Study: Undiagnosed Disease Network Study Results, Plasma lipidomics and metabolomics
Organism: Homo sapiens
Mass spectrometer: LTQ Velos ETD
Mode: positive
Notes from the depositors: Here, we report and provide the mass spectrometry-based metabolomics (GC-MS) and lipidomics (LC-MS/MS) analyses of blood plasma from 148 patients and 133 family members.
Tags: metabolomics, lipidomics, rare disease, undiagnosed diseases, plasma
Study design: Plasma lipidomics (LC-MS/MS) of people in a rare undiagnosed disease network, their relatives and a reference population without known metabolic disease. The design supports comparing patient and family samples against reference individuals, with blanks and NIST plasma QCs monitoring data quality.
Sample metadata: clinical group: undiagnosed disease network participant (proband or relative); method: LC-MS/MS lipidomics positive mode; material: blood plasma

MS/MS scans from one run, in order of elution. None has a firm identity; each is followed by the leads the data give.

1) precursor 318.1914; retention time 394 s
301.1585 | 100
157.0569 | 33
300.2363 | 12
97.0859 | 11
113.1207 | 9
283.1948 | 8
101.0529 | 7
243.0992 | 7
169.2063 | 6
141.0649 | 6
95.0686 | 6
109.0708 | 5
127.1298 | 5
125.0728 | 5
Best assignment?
The ion is C15H28NO6+. This scan alone may not settle the call. Much of the strong signal is not assigned to this ion.

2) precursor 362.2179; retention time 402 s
99.0439 | 100 <C5H7O2+>
97.0646 | 71 <C6H9O+>
113.0597 | 63 <C6H9O2+>
101.0597 | 48 <C5H9O2+>
115.0754 | 27 <C6H11O2+>
123.0799 | 21 <C8H11O+>
109.1009 | 20 <C8H13+>
131.0707 | 19 <C6H11O3+>
111.0806 | 18 <C7H11O+>
157.0863 | 16 <C8H13O3+>
138.9043 | 14
264.2687 | 13
137.0961 | 12 <C9H13O+>
197.1426 | 11
Annotation?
Likely formula C17H28O7 ([M+NH4]+, ion C17H32NO7+).

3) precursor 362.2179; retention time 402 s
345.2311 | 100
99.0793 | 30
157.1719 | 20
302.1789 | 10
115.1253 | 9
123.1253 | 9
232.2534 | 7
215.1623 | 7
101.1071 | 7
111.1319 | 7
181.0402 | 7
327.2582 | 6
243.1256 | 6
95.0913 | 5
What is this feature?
The ion is C17H32NO7+. This scan alone may not settle the call.

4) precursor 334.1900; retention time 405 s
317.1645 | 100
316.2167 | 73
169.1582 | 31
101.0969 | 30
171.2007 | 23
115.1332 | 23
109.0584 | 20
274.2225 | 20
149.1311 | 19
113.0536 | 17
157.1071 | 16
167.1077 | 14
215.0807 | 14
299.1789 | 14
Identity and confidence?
Mass differences fit NH3 to 317.1645. Fragments with one fitting formula: 101.0969 C6H13O+.

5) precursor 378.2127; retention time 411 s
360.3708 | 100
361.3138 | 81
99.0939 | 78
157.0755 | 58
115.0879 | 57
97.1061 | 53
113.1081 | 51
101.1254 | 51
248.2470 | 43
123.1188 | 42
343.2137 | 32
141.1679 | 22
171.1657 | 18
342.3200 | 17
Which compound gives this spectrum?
Tentative composition C17H32NO8+. This scan alone may not settle the call. Much of the strong signal is not assigned to this ion.

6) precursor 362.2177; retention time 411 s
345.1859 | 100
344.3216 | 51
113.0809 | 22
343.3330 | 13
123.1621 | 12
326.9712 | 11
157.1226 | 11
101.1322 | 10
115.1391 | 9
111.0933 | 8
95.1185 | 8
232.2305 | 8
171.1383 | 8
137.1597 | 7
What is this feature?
The ion is C17H32NO7+. This scan alone may not settle the call.

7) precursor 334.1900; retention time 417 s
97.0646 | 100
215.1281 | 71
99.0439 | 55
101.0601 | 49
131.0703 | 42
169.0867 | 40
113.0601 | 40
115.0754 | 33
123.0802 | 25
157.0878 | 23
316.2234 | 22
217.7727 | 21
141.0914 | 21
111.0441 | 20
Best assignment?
Fragments with one fitting formula: 169.0867 C9H13O3+, 141.0914 C8H13O2+, 131.0703 C6H11O3+, 115.0754 C6H11O2+, 113.0601 C6H9O2+, 111.0441 C6H7O2+, 101.0601 C5H9O2+.

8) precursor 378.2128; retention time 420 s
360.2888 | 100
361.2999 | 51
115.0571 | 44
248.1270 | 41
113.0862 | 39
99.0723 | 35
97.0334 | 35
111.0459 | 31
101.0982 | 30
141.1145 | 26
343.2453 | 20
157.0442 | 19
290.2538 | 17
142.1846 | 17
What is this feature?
Tentative composition C17H32NO8+. This scan alone may not settle the call.

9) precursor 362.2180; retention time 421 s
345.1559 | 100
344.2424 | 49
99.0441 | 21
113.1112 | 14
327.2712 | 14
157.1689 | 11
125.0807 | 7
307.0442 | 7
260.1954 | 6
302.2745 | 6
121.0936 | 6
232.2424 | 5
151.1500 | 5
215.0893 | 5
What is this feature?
The ion is C17H32NO7+. This scan alone may not settle the call.

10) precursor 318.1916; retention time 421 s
99.0439 | 100 <C5H7O2+>
97.0646 | 48 <C6H9O+>
157.0861 | 42 <C8H13O3+>
115.0753 | 37 <C6H11O2+>
101.0595 | 13 <C5H9O2+>
113.0600 | 13 <C6H9O2+>
123.0804 | 11 <C8H11O+>
95.0854 | 7 <C7H11+>
141.0908 | 7 <C8H13O2+>
145.0500 | 6 <C6H9O4+>
318.1931 | 6 <C15H28NO6+ precursor>
109.0652 | 6 <C7H9O+>
125.0597 | 5 <C7H9O2+>
111.0800 | 5 <C7H11O+>
Identity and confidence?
Likely formula C15H24O6 ([M+NH4]+, ion C15H28NO6+).
Candidates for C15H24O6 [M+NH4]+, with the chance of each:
  CC=COC1C(C2COC(C)(C)O2)OC2OC(C)(C)OC21: 0.11
  not listed: 0.89

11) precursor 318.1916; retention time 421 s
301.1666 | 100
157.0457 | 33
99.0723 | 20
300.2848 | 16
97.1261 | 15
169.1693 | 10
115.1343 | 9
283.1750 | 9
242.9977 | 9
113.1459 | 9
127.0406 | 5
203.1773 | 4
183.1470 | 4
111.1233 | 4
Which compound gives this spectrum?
The ion is C15H28NO6+. This scan alone may not settle the call.

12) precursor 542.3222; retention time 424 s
483.2466 | 100 <C23H41NaO7P+>
525.3502 | 36
524.3463 | 12
283.2251 | 7 <C15H32NaO3+>
507.4065 | 7
482.3676 | 5
215.1021 | 3
484.2928 | 3
481.3327 | 2
Which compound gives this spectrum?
Likely formula C26H50NO7P ([M+Na]+, ion C26H50NNaO7P+). Likely class: Glycerophospholipids. This scan alone may not settle the call.

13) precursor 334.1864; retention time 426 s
99.0438 | 100 <C5H7O2+>
97.0646 | 89 <C6H9O+>
101.0595 | 80 <C5H9O2+>
215.1278 | 76 <C11H19O4+>
113.0599 | 72 <C6H9O2+>
115.0755 | 65 <C6H11O2+>
131.0707 | 53 <C6H11O3+>
109.0648 | 47 <C7H9O+>
123.0799 | 36 <C8H11O+>
172.2155 | 27
300.3516 | 27
297.3513 | 25
275.2266 | 25
213.7666 | 23
What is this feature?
Likely formula C15H24O7 ([M+NH4]+, ion C15H28NO7+). This scan alone may not settle the call.

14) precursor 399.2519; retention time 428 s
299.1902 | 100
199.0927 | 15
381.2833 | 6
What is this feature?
The ion is C18H40O7P+. This scan alone may not settle the call. Much of the strong signal is not assigned to this ion.

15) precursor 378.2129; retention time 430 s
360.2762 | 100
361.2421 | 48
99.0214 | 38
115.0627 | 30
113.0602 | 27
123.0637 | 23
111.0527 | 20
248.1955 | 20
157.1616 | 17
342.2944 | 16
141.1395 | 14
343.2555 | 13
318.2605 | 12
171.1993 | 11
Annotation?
Tentative composition C17H32NO8+. This scan alone may not settle the call.

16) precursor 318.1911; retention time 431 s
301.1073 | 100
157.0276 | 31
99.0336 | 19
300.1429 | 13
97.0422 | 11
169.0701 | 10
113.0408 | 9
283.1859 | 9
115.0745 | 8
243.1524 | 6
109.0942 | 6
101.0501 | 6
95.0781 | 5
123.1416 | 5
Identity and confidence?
The ion is C15H28NO6+. This scan alone may not settle the call. Much of the strong signal is not assigned to this ion.

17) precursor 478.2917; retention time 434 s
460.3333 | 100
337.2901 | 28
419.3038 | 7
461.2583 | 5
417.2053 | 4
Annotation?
The ion is C23H45NO7P+. This scan alone may not settle the call.

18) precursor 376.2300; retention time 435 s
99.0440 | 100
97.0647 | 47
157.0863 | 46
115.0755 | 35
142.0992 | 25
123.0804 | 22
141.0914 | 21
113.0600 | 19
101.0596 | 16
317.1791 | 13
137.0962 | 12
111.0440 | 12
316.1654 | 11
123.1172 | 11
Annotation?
Formula candidates: C16H35NNaO7+, score 0.82. If right, neutral C16H35NO7, [M+Na]+. If C16H35NNaO7+: peaks explained: 157.0863 C8H13O3+, 141.0914 C8H13O2+, 137.0962 C9H13O+, 123.1172 C9H15+, 123.0804 C8H11O+, 115.0755 C6H11O2+, 113.0600 C6H9O2+, 111.0440 C6H7O2+, 101.0596 C5H9O2+, 99.0440 C5H7O2+, 97.0647 C6H9O+.

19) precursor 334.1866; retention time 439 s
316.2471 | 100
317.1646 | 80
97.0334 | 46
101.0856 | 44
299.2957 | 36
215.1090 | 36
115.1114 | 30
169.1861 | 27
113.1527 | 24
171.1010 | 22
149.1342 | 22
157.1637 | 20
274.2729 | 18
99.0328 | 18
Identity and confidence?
Tentative composition C15H28NO7+. This scan alone may not settle the call.

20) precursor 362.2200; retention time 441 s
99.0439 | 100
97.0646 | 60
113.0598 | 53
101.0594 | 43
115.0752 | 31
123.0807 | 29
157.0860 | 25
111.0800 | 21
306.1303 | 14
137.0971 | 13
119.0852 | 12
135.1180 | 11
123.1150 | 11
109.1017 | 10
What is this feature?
Fragments with one fitting formula: 157.0860 C8H13O3+, 123.0807 C8H11O+, 119.0852 C9H11+, 115.0752 C6H11O2+, 113.0598 C6H9O2+, 109.1017 C8H13+.

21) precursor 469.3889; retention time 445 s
415.3571 | 100 <C28H47O2+>
291.2317 | 32
433.3676 | 28 <C28H49O3+>
123.0415 | 25
123.1169 | 24 <C9H15+>
397.3452 | 22 <C28H45O+>
329.1722 | 20
246.1599 | 18
95.0852 | 16 <C7H11+>
202.1077 | 15
181.0835 | 13
97.1011 | 13 <C7H13+>
223.0940 | 12
137.0577 | 12
Which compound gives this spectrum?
Tentative composition C28H53O5+.
Candidates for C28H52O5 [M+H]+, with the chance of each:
  CC(C)(CO)CCCC1CCCC(CCC2CCCC(CCCC(C)(C)C(=O)O)C2O)C1O: 0.23
  CC(CCCC(C)(O)CCCC(C)C(=O)O)CCCC1(C)CCC2CC(O)C(C)C(C)C2O1: 0.07
  CC(CCCC(C)(O)CCCC(C)(O)CCCC(C)C(=O)O)CCC1=CC(O)C(C)C(C)C1: 0.04
  not listed: 0.66

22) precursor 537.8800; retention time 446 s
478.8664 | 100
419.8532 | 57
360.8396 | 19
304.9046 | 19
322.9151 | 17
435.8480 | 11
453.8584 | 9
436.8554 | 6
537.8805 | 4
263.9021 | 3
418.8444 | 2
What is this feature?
Reads as inorganic or metal-containing ion.

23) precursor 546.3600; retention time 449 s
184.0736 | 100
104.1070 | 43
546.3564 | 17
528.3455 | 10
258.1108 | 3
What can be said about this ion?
Fragments with one fitting formula: 104.1070 C5H14NO+. Possible markers: 104.1070 (choline). Formula candidates: C35H48NO4+, score 0.47.

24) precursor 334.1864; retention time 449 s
215.1282 | 100 <C11H19O4+>
97.0648 | 96 <C6H9O+>
115.0756 | 67 <C6H11O2+>
113.0597 | 65 <C6H9O2+>
99.0439 | 62 <C5H7O2+>
169.0860 | 60 <C9H13O3+>
101.0592 | 60 <C5H9O2+>
131.0701 | 55 <C6H11O3+>
109.0653 | 49 <C7H9O+>
127.0752 | 42 <C7H11O2+>
111.0806 | 40 <C7H11O+>
123.0810 | 36 <C8H11O+>
316.1868 | 32
176.9894 | 26
Identity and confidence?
Likely formula C15H24O7 ([M+NH4]+, ion C15H28NO7+). This scan alone may not settle the call.

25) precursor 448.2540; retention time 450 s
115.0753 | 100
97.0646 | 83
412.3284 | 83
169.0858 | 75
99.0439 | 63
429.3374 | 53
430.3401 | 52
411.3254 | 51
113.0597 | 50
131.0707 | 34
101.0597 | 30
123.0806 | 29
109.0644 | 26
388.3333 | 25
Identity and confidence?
Fragments with one fitting formula: 131.0707 C6H11O3+, 123.0806 C8H11O+, 115.0753 C6H11O2+, 113.0597 C6H9O2+, 101.0597 C5H9O2+.

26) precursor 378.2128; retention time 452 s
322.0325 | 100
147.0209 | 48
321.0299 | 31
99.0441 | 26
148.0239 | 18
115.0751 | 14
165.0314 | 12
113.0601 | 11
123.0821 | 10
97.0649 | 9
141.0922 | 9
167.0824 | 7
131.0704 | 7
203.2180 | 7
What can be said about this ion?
Fragments with one fitting formula: 131.0704 C6H11O3+, 113.0601 C6H9O2+, 99.0441 C5H7O2+, 97.0649 C6H9O+.

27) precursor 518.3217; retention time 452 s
459.2496 | 100 <C21H41NaO7P+>
104.1071 | 44 <C5H14NO+>
460.2525 | 18
146.9823 | 10 <C2H5NaO4P+>
518.3232 | 9 <C24H50NNaO7P+ precursor>
313.2750 | 6 <C19H37O3+>
What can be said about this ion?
Likely the lipid LPC 16:0 (C24H50NO7P, [M+Na]+).

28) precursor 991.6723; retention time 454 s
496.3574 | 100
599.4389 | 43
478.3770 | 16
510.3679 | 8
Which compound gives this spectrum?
The ion is C48H101N2O14P2+. This scan alone may not settle the call.

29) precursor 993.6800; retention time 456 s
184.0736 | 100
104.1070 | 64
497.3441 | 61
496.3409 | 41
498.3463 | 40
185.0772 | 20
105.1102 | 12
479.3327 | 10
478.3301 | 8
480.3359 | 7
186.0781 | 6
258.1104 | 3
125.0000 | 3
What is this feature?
Tentative composition C48H101N2O14P2+. What was isolated is the M+2 isotope of that ion.
